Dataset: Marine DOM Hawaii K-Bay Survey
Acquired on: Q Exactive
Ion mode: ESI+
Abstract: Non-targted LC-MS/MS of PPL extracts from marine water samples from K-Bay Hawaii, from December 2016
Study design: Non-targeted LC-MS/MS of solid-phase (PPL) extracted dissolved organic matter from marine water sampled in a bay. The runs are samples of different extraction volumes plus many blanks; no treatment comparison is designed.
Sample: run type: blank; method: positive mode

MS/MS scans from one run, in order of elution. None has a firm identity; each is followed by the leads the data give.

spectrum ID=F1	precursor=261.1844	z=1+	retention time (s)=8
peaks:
261.185|100 C17H25O2+ (precursor)
234.162|2 C15H22O2+•
219.173|4 C15H23O+
205.122|12 C13H17O2+
163.113|4 C11H15O+
149.024|2
116.053|9
80.011|2
Annotation: Best ion formula, uncertain: C17H25O2+.

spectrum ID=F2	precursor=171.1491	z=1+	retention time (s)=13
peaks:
171.149|100 C9H19N2O+ (precursor)
90.074|4
89.071|81 C3H9N2O+
83.086|16 C6H11+
Annotation: Ion C9H19N2O+, likely [M+H]+ of C9H18N2O; structure open.
Structure candidates for C9H18N2O [M+H]+, most likely first: 3-Cyclohexyl-1,1-dimethylurea, CN(C)C(=O)NC1CCCCC1, p=0.24; 1-Cyclohexyl-3-ethylurea, CCNC(=O)NC1CCCCC1, p=0.05; not listed, p=0.71

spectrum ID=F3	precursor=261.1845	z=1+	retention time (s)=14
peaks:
261.185|100 C17H25O2+ (precursor)
219.175|2 C15H23O+
205.123|12 C13H17O2+
169.100|2
126.915|1
116.053|2
106.019|2
88.021|2
77.949|2
76.916|2
Annotation: Best ion formula, uncertain: C17H25O2+.
